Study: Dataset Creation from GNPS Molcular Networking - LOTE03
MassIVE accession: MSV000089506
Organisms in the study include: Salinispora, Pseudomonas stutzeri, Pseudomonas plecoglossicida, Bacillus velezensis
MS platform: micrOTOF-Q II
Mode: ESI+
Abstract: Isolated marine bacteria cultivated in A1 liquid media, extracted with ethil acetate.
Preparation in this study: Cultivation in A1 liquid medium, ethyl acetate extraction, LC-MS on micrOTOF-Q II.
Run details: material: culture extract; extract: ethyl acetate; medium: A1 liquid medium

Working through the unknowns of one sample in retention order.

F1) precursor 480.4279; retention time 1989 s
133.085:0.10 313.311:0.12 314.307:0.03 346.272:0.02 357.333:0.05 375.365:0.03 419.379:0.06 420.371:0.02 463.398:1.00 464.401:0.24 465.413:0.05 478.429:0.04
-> Tentatively 2-[2-[2-[2-(2-hexadecoxyethoxy)ethoxy]ethoxy]ethoxy]ethanol, CCCCCCCCCCCCCCCCOCCOCCOCCOCCOCCO or a related isomer (C26H54O6, [M+NH4]+). This scan alone may not settle the call.
Peaks:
- 463.398 = C26H55O6+ (NH3 lost)
Ranked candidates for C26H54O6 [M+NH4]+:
- 2-[2-[2-[2-(2-hexadecoxyethoxy)ethoxy]ethoxy]ethoxy]ethanol, CCCCCCCCCCCCCCCCOCCOCCOCCOCCOCCO 0.51
- none of these 0.49

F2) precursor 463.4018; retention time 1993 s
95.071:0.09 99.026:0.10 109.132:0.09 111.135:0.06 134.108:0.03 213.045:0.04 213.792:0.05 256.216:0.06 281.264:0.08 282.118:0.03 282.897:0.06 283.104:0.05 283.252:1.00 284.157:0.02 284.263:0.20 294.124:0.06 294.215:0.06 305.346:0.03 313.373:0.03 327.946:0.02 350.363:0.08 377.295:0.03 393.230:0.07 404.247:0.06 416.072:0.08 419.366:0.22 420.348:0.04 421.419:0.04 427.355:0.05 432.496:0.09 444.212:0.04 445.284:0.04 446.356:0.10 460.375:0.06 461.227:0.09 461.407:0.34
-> Tentative composition C26H55O6+. This ion alone may not settle the call. Some main peaks are unassigned, so the spectrum may be mixed.

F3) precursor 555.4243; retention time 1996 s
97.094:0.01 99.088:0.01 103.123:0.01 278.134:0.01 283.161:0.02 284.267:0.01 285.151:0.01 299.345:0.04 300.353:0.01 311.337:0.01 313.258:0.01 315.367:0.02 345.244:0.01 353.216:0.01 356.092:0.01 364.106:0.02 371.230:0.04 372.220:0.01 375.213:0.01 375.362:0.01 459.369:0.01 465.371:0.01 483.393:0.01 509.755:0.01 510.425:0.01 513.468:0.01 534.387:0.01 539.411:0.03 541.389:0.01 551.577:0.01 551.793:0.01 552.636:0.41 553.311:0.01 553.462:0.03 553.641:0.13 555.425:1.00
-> Tentative composition C30H60NaO7+. This ion alone may not settle the call.

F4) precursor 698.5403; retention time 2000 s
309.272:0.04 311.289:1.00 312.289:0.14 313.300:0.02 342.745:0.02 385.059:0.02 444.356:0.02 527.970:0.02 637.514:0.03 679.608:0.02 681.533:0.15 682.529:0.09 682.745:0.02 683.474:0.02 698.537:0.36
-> Tentative composition C36H76NO11+. This scan alone may not settle the call. Some main peaks are unassigned, so the spectrum may be mixed.

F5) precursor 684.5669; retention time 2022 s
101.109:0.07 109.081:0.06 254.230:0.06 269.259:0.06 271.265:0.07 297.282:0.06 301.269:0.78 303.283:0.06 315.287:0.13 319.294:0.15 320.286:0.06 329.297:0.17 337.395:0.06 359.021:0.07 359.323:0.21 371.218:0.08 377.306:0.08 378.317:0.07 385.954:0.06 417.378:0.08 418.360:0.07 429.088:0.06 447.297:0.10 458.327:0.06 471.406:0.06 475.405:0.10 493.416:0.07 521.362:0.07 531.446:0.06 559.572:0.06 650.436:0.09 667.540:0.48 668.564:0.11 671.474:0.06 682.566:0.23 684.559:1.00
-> Mass differences fit NH3 to 667.540. By mass alone: 101.109 C5H13N2+. No formula scored well. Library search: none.

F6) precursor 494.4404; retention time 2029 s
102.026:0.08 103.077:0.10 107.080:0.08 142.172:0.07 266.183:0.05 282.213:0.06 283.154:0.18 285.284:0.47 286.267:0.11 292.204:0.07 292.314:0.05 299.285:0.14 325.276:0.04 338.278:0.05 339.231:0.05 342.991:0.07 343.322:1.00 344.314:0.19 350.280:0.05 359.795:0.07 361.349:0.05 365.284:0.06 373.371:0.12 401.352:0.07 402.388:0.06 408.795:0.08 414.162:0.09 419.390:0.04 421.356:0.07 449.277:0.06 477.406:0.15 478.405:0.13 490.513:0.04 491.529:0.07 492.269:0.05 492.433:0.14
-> By mass alone: 107.080 C3H11N2O2+, 103.077 C5H11O2+. No formula scored well. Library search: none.

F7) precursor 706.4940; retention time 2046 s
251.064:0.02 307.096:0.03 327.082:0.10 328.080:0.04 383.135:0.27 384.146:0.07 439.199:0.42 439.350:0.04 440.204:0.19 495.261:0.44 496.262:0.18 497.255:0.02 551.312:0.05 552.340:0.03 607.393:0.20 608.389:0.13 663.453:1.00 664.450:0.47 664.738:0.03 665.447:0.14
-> Ranked ion formulas (unconfirmed): C40H68NO9+ (score 0.13, explains 91%). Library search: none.

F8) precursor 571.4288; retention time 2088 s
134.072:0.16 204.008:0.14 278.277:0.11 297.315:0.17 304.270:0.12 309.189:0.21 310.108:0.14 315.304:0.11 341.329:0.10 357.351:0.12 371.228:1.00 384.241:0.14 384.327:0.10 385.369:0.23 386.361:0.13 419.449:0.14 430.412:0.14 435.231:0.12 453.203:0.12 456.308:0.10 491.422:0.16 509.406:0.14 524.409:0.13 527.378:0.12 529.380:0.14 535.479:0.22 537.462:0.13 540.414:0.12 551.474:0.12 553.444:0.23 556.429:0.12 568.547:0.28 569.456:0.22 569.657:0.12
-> Mass differences fit C3H6 to 529.380, C2H8NO4P to 430.412. No formula scored well. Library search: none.

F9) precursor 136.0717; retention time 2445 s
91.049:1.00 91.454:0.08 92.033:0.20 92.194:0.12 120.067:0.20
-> Tentative composition C3H10N3O3+.
Peaks:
- 91.049 = C2H7N2O2+ (CH3NO lost)
- 92.033 = C2H6NO3+ (CH4N2 lost)

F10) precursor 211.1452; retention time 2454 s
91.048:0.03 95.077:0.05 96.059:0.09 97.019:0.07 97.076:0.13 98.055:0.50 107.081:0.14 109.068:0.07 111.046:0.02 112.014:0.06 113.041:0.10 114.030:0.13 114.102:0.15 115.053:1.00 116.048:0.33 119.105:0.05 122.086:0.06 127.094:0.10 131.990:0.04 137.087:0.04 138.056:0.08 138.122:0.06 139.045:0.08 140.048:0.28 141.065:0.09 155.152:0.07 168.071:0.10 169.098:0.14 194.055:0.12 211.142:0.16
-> Mass differences fit C3H6 to 169.098. By mass alone: 107.081 C3H11N2O2+. No formula scored well. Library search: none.

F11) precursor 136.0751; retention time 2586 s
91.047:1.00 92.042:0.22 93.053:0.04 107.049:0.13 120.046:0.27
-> Tentative composition C8H10NO+. Some main peaks are unassigned, so the spectrum may be mixed.
